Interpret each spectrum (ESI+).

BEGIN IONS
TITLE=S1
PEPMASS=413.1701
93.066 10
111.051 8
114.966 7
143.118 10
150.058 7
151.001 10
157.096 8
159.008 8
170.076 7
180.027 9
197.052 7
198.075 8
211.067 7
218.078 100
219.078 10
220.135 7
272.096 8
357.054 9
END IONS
Tentative formulas, best first: C14H29N4O8S+ (score 0.10, explains 83%). tR 178 s.

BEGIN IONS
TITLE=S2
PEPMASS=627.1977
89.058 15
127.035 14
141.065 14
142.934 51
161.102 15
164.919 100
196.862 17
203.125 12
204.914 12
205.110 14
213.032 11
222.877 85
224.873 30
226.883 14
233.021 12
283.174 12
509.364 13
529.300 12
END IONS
Low-mass fragments fit 141.065 C6H9N2O2+. tR 630 s.

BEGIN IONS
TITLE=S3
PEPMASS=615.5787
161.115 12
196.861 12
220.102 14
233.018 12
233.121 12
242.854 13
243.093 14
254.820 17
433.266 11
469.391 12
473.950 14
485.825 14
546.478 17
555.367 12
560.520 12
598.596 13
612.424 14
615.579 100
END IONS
Tentative composition C38H76N2NaO2+. Another ion of the same compound would help confirm this. Much of the strong signal is not assigned to this ion. tR 637 s.

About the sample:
Species named by the depositors: Porites
Instrument: maXis
Method: maXis QTOF
Project: Coral Interface Metabolomics
